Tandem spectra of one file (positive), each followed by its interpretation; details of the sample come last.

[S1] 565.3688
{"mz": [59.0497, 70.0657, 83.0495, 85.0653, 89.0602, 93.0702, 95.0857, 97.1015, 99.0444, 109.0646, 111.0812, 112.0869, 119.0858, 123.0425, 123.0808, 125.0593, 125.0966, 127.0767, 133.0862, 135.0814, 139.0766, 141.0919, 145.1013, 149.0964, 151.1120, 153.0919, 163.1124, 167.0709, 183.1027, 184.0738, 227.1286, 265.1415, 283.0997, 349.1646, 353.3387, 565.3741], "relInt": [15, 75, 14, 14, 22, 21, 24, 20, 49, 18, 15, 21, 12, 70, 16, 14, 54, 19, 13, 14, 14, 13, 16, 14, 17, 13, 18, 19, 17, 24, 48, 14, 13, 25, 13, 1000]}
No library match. Formula: undetermined. Low-mass fragments fit 163.1124 C11H15O+, 153.0919 C9H13O2+, 151.1120 C10H15O+, 149.0964 C10H13O+, 145.1013 C11H13+, 141.0919 C8H13O2+, 135.0814 C9H11O+, 133.0862 C6H13O3+, 119.0858 C9H11+, 112.0869 C5H10N3+, 111.0812 C7H11O+, 99.0444 C5H7O2+, 97.1015 C7H13+, 95.0857 C7H11+, 93.0702 C7H9+, 89.0602 C4H9O2+, 85.0653 C5H9O+, 83.0495 C5H7O+, 70.0657 C4H8N+, 59.0497 C3H7O+. Possible markers: 133.0862 (polyethylene glycol unit), 89.0602 (polyethylene glycol unit), 70.0657 (proline immonium). Observed at 3.9 min.

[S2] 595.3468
{"mz": [59.0497, 67.0548, 81.0703, 83.0858, 89.0599, 93.0701, 99.0437, 107.0855, 111.0805, 121.0648, 121.1010, 123.0420, 125.0960, 137.0960, 143.1067, 149.0957, 151.1122, 153.0910, 165.0904, 167.1063, 193.1208, 209.1153, 213.1113, 227.1277, 267.1581, 279.1566, 293.1726, 309.1650, 379.2108, 393.2231, 421.2202, 437.2512, 447.3492, 453.2483, 479.2622, 595.3461], "relInt": [100, 59, 68, 58, 74, 59, 65, 81, 62, 56, 70, 62, 80, 76, 68, 60, 64, 79, 99, 56, 90, 75, 62, 95, 57, 62, 97, 60, 662, 73, 98, 183, 64, 89, 319, 1000], "label": ["C3H7O+", "C5H7+", "C6H9+", "C6H11+", "C4H9O2+", "C7H9+", "C5H7O2+", "C8H11+", "C7H11O+", "C8H9O+", "", "C5H8NaO2+", "", "C9H13O+", "C8H15O2+", "C10H13O+", "C10H15O+", "C9H13O2+", "C10H13O2+", "C10H15O2+", "C10H18NaO2+", "C10H18NaO3+", "C11H17O4+", "C12H19O4+", "", "C14H24NaO4+", "C15H26NaO4+", "C24H21+", "", "C20H34NaO6+", "C21H34NaO7+", "C22H38NaO7+", "C28H47O4+", "", "C24H40NaO8+", "C30H52NaO10+ (precursor)"]}
Likely formula C30H52O10 ([M+Na]+, ion C30H52NaO10+). This scan alone may not settle the call. Observed at 3.9 min.

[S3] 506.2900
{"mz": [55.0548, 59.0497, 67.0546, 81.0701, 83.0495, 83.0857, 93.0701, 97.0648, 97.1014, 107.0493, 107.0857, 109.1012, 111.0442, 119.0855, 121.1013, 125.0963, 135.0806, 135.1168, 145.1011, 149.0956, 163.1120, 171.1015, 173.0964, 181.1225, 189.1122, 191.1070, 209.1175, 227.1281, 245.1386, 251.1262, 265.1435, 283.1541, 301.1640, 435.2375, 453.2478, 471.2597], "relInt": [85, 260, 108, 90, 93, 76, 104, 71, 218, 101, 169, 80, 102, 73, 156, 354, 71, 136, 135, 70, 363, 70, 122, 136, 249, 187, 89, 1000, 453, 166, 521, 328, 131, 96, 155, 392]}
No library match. Formula: undetermined. Low-mass fragments fit 145.1011 C11H13+, 135.1168 C10H15+, 119.0855 C9H11+, 109.1012 C8H13+, 107.0857 C8H11+, 97.1014 C7H13+, 93.0701 C7H9+, 83.0857 C6H11+, 83.0495 C5H7O+, 81.0701 C6H9+, 67.0546 C5H7+, 59.0497 C3H7O+, 55.0548 C4H7+. Observed at 3.9 min.

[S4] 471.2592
{"mz": [55.0549, 67.0546, 81.0701, 83.0494, 83.0857, 93.0699, 95.0858, 97.1013, 99.0442, 107.0857, 109.1014, 111.0442, 121.1012, 123.0807, 125.0963, 127.0755, 135.1172, 145.1017, 149.0965, 153.0911, 153.1277, 163.1119, 173.0960, 181.1226, 189.1124, 191.1067, 227.0591, 227.1283, 245.0697, 263.0800, 265.1422, 283.0854, 283.1547, 301.0953, 319.1079, 471.2555], "relInt": [108, 142, 150, 103, 120, 126, 115, 319, 164, 220, 90, 141, 187, 95, 528, 119, 127, 131, 98, 90, 108, 263, 95, 175, 216, 99, 347, 337, 1000, 464, 91, 178, 94, 560, 101, 217], "label": ["C4H7+", "C5H7+", "C6H9+", "C5H7O+", "C6H11+", "C7H9+", "C7H11+", "C7H13+", "C5H7O2+", "C8H11+", "C8H13+", "C6H7O2+", "", "", "", "C7H11O2+", "C10H15+", "C11H13+", "C10H13O+", "C9H13O2+", "C10H17O+", "C11H15O+", "C12H13O+", "C11H17O2+", "C9H17O4+", "C12H15O2+", "", "C12H19O4+", "", "", "C15H21O4+", "", "C15H23O5+", "", "", "C24H39O9+ (precursor)"]}
Likely formula C24H38O9 ([M+H]+, ion C24H39O9+). Observed at 3.9 min.

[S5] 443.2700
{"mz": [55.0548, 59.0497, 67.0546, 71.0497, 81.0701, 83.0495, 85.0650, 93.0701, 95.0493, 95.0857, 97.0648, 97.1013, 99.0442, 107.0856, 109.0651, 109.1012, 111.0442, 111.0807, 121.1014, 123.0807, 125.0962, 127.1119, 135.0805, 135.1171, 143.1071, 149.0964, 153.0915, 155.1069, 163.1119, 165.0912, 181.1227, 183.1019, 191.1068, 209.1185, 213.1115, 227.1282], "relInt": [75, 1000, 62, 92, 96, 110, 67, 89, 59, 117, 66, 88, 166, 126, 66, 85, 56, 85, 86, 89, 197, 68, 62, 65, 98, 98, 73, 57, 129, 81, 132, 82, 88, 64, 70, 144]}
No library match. Candidate ion formulas, none certain: C29H35N2O2+ (95% of fragment height). Low-mass fragments fit 155.1069 C9H15O2+, 149.0964 C10H13O+, 143.1071 C8H15O2+, 135.1171 C10H15+, 111.0807 C7H11O+, 109.1012 C8H13+, 109.0651 C7H9O+, 107.0856 C8H11+, 97.1013 C7H13+, 95.0857 C7H11+, 93.0701 C7H9+, 85.0650 C5H9O+, 83.0495 C5H7O+, 81.0701 C6H9+, 71.0497 C4H7O+, 67.0546 C5H7+, 59.0497 C3H7O+, 55.0548 C4H7+. Observed at 3.9 min.

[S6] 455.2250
{"mz": [83.0857, 97.1013, 107.0855, 125.0962, 171.1015, 189.1122, 211.0943, 245.1383, 267.1202, 455.2254], "relInt": [16, 40, 14, 69, 13, 67, 244, 52, 190, 1000], "label": ["C6H11+", "C7H13+", "C8H11+", "", "C9H15O3+", "C9H17O4+", "C9H16NaO4+", "C12H21O5+", "C12H20NaO5+", "C21H36NaO9+ (precursor)"]}
Tentative composition C21H36NaO9+. Observed at 3.9 min.

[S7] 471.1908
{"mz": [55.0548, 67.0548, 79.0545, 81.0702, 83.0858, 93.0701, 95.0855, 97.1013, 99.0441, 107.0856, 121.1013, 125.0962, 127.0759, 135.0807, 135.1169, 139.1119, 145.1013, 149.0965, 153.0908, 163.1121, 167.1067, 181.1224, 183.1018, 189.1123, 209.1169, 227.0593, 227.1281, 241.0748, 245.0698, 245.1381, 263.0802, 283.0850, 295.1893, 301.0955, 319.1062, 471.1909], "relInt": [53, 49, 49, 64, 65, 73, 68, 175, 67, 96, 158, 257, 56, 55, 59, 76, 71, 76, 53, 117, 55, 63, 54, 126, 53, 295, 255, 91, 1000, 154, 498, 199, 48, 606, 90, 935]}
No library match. Candidate ion formulas, none certain: C28H27N2O5+ (100% of fragment height). Low-mass fragments fit 163.1121 C11H15O+, 149.0965 C10H13O+, 145.1013 C11H13+, 135.1169 C10H15+, 135.0807 C9H11O+, 127.0759 C7H11O2+, 107.0856 C8H11+, 97.1013 C7H13+, 95.0855 C7H11+, 93.0701 C7H9+, 83.0858 C6H11+, 81.0702 C6H9+, 55.0548 C4H7+. Observed at 4.0 min.

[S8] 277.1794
{"mz": [55.0548, 67.0546, 79.0545, 81.0702, 83.0858, 93.0701, 95.0857, 97.0650, 97.1014, 99.0439, 107.0857, 109.0650, 109.1014, 111.0806, 121.1013, 123.0806, 125.0963, 131.0856, 133.1012, 135.1169, 139.1120, 149.0959, 149.1326, 167.1066, 173.1327, 189.1125, 213.1641, 227.0593, 231.1746, 236.0991, 245.0702, 245.1044, 245.1376, 259.1692, 263.0804, 277.1801], "relInt": [133, 109, 78, 160, 127, 164, 161, 102, 247, 78, 174, 258, 95, 101, 359, 452, 294, 83, 88, 113, 109, 71, 80, 71, 113, 142, 219, 122, 528, 676, 400, 161, 101, 68, 190, 1000], "label": ["C4H7+", "C5H7+", "C6H7+", "C6H9+", "C6H11+", "C7H9+", "C7H11+", "C6H9O+", "C7H13+", "C5H7O2+", "C8H11+", "C7H9O+", "C8H13+", "C7H11O+", "", "", "", "C10H11+", "C10H13+", "C10H15+", "C9H15O+", "C10H13O+", "C11H17+", "C10H15O2+", "C13H17+", "", "C16H21+ (CH2O2 + H2O lost)", "", "C16H23O+ (CH2O2 lost)", "", "", "", "", "C17H23O2+ (H2O lost)", "", "C17H25O3+ (precursor)"]}
Ion formula C17H25O3+; adduct and structure open. Observed at 4.0 min.
Ranked candidates for C17H24O3 [M+H]+: 13-Keto-8(14)-Podocarpen-18-oic acid, CC1(C(=O)O)CCCC2(C)C3CCC(=O)C=C3CCC12: 44%; none of these: 56%

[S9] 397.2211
{"mz": [55.0548, 67.0547, 69.0339, 71.0494, 79.0545, 81.0701, 83.0857, 93.0701, 95.0492, 95.0857, 97.1013, 99.0442, 107.0857, 109.0648, 109.1013, 111.0807, 121.1014, 123.0806, 125.0962, 127.1118, 133.1011, 135.0806, 143.1067, 145.1014, 147.1170, 153.0910, 155.1069, 171.1014, 175.0394, 189.1123, 209.1174, 227.1280, 245.1166, 245.1385, 361.2380, 397.2209], "relInt": [177, 183, 98, 121, 125, 236, 180, 169, 92, 138, 569, 182, 398, 94, 162, 96, 96, 110, 1000, 282, 86, 152, 111, 88, 92, 260, 170, 181, 145, 738, 229, 395, 161, 207, 117, 742], "label": ["C4H7+", "C5H7+", "C4H5O+", "C4H7O+", "C6H7+", "C6H9+", "C6H11+", "C7H9+", "C6H7O+", "C7H11+", "C7H13+", "C5H7O2+", "C8H11+", "C7H9O+", "C8H13+", "C7H11O+", "", "", "", "C8H15O+", "C10H13+", "C9H11O+", "C8H15O2+", "C11H13+", "C11H15+", "C9H13O2+", "C9H15O2+", "C9H15O3+", "C10H7O3+", "C9H17O4+", "C12H17O3+", "C12H19O4+", "", "C12H21O5+", "", "C19H34NaO7+ (precursor)"]}
Tentative composition C19H34NaO7+. Another ion of the same compound would help confirm this. Observed at 4.0 min.

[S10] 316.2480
{"mz": [55.0548, 59.0497, 67.0546, 69.0703, 71.0496, 81.0700, 83.0857, 85.0651, 93.0700, 95.0492, 95.0856, 97.0650, 99.0444, 99.0806, 105.0698, 107.0857, 109.0647, 109.1014, 111.0805, 113.0961, 121.1013, 123.0804, 123.1176, 125.0964, 127.0751, 133.1012, 135.0799, 135.1169, 141.0907, 155.0704, 163.1483, 211.0758, 239.1070, 263.1644, 281.1175, 299.1274], "relInt": [102, 296, 198, 111, 115, 372, 115, 240, 505, 225, 580, 229, 377, 232, 112, 199, 289, 291, 292, 203, 108, 339, 172, 256, 201, 107, 109, 227, 108, 196, 211, 182, 1000, 177, 328, 386], "label": ["C4H7+", "C3H7O+", "C5H7+", "C5H9+", "C4H7O+", "C6H9+", "C6H11+", "C5H9O+", "C7H9+", "C6H7O+", "C7H11+", "C6H9O+", "C5H7O2+", "C6H11O+", "C8H9+", "C8H11+", "C7H9O+", "C8H13+", "C7H11O+", "C7H13O+", "", "", "C9H15+", "", "C7H11O2+", "C10H13+", "C9H11O+", "C10H15+", "C8H13O2+", "C8H11O3+", "C12H19+", "", "", "", "", ""]}
Likely formula C17H30O4 ([M+NH4]+, ion C17H34NO4+). Observed at 4.0 min.

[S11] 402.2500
{"mz": [55.0548, 67.0547, 71.0497, 79.0545, 81.0701, 83.0493, 83.0857, 85.0650, 93.0698, 95.0856, 97.1013, 99.0442, 101.0598, 105.0702, 107.0856, 109.1012, 111.0806, 113.0599, 119.0855, 121.1013, 123.0807, 125.0960, 133.1013, 137.0963, 139.1117, 147.1176, 151.1120, 157.1013, 167.1072, 175.1116, 179.1071, 189.1124, 193.1226, 197.1176, 211.1332, 227.1285], "relInt": [171, 146, 132, 119, 206, 183, 201, 291, 176, 383, 165, 1000, 338, 125, 302, 132, 124, 257, 157, 136, 129, 317, 337, 132, 118, 172, 162, 119, 241, 500, 139, 187, 659, 152, 997, 121], "label": ["C4H7+", "C5H7+", "C4H7O+", "C6H7+", "C6H9+", "C5H7O+", "C6H11+", "C5H9O+", "C7H9+", "C7H11+", "C7H13+", "C5H7O2+", "C5H9O2+", "C8H9+", "C8H11+", "C8H13+", "C7H11O+", "C6H9O2+", "C9H11+", "", "", "", "C10H13+", "C9H13O+", "C9H15O+", "C11H15+", "C10H15O+", "C12H13+", "C10H15O2+", "C12H15O+", "C11H15O2+", "C9H17O4+", "C12H17O2+", "C11H17O3+", "C12H19O3+", "C12H19O4+"]}
Likely formula C20H32O7 ([M+NH4]+, ion C20H36NO7+). Observed at 4.0 min.

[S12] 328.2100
{"mz": [55.0548, 67.0548, 71.0496, 81.0702, 83.0858, 93.0700, 95.0857, 97.0648, 97.1013, 99.0443, 99.0807, 107.0856, 109.1012, 111.0807, 119.0856, 121.1011, 123.0805, 125.0599, 125.0963, 127.1120, 133.1012, 135.0804, 135.1167, 149.0967, 153.0912, 155.1069, 163.1118, 165.0912, 183.1015, 209.1178, 275.1669, 275.1971, 291.1935, 293.1746, 293.2105, 311.1842], "relInt": [174, 214, 257, 365, 195, 313, 506, 244, 178, 317, 234, 353, 291, 202, 244, 290, 426, 217, 481, 362, 282, 180, 173, 188, 271, 456, 219, 242, 314, 182, 260, 264, 244, 1000, 328, 281], "label": ["C4H7+", "C5H7+", "C4H7O+", "C6H9+", "C6H11+", "C7H9+", "C7H11+", "C6H9O+", "C7H13+", "C5H7O2+", "C6H11O+", "C8H11+", "C8H13+", "C7H11O+", "C9H11+", "", "", "C7H9O2+", "", "C8H15O+", "C10H13+", "C9H11O+", "C10H15+", "C10H13O+", "C9H13O2+", "C9H15O2+", "C11H15O+", "C10H13O2+", "C10H15O3+", "C12H17O3+", "", "", "", "C17H25O4+ (H2O + NH3 lost)", "", "C17H27O5+ (NH3 lost)"]}
Tentative composition C17H30NO5+. Observed at 4.0 min.

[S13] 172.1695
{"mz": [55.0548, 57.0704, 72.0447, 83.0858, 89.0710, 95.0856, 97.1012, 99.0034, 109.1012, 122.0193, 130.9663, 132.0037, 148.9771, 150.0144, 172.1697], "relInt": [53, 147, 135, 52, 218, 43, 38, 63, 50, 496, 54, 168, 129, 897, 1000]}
Ion formula C10H22NO+; adduct and structure open. Some main peaks are unassigned, so the spectrum may be mixed. Observed at 4.0 min.

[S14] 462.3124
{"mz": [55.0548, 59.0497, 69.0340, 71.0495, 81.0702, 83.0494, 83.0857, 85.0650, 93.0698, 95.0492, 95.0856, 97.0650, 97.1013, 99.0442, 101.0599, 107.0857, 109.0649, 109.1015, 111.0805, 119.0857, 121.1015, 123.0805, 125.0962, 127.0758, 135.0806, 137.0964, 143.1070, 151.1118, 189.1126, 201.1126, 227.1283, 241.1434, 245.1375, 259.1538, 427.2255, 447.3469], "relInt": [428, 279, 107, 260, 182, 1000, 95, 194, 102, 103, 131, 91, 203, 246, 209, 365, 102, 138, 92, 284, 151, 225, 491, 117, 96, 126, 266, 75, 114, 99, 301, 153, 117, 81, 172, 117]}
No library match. Formula: undetermined. Low-mass fragments fit 143.1070 C8H15O2+, 137.0964 C9H13O+, 127.0758 C7H11O2+, 119.0857 C9H11+, 109.1015 C8H13+, 107.0857 C8H11+, 101.0599 C5H9O2+, 97.1013 C7H13+, 97.0650 C6H9O+, 95.0856 C7H11+, 93.0698 C7H9+, 85.0650 C5H9O+, 83.0857 C6H11+, 83.0494 C5H7O+, 81.0702 C6H9+, 71.0495 C4H7O+, 69.0340 C4H5O+, 59.0497 C3H7O+, 55.0548 C4H7+. Observed at 4.0 min.

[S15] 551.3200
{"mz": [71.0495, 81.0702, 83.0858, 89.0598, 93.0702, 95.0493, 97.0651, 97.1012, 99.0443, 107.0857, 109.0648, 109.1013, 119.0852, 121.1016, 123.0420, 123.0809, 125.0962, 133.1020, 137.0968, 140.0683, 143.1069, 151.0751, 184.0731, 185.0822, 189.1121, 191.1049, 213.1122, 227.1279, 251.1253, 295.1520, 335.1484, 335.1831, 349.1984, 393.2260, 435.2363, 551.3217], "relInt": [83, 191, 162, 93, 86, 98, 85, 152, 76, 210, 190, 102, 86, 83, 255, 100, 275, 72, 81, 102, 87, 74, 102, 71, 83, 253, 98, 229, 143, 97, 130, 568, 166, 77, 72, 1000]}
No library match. Formula: undetermined. Low-mass fragments fit 137.0968 C9H13O+, 133.1020 C10H13+, 119.0852 C9H11+, 109.1013 C8H13+, 107.0857 C8H11+, 99.0443 C5H7O2+, 97.1012 C7H13+, 97.0651 C6H9O+, 93.0702 C7H9+, 89.0598 C4H9O2+, 83.0858 C6H11+, 81.0702 C6H9+, 71.0495 C4H7O+. Possible markers: 89.0598 (polyethylene glycol unit). Observed at 4.0 min.

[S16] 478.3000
{"mz": [55.0548, 59.0497, 67.0546, 71.0495, 81.0700, 83.0493, 83.0857, 85.0650, 93.0700, 95.0492, 95.0858, 97.1013, 99.0442, 107.0857, 109.0650, 109.1013, 119.0857, 121.1010, 123.0805, 125.0962, 127.0753, 133.1014, 137.0960, 149.0965, 163.1123, 189.1124, 227.1277, 233.0764, 245.1385, 289.1029, 337.2744, 383.1655, 384.1682, 401.1742, 443.2638, 447.3471], "relInt": [129, 1000, 95, 117, 128, 206, 69, 75, 89, 86, 135, 99, 171, 161, 115, 100, 70, 79, 80, 295, 75, 85, 69, 147, 66, 101, 201, 151, 152, 82, 66, 193, 100, 75, 103, 77], "label": ["C4H7+", "C3H7O+", "C5H7+", "C4H7O+", "C6H9+", "C5H7O+", "C6H11+", "C5H9O+", "C7H9+", "C6H7O+", "C7H11+", "C7H13+", "C5H7O2+", "C8H11+", "C7H9O+", "C8H13+", "C9H11+", "", "", "", "C7H11O2+", "C10H13+", "C9H13O+", "C10H13O+", "C11H15O+", "C9H17O4+", "C12H19O4+", "", "C12H21O5+", "", "C21H37O3+", "", "", "", "C23H39O8+ (H2O + NH3 lost)", ""]}
Likely formula C23H40O9 ([M+NH4]+, ion C23H44NO9+). Observed at 4.0 min.

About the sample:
Species: Homo sapiens
Acquired on: Q Exactive
Preparation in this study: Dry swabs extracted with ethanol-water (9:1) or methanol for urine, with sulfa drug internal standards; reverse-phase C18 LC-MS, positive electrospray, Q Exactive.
This injection: extract: ethanol-water (9:1); clinical group: healthy; method: C18 positive ESI, Q Exactive; material: arm skin
Study: Amerindians UrbanizationGradient
Tags: feces, urine, skin, urban
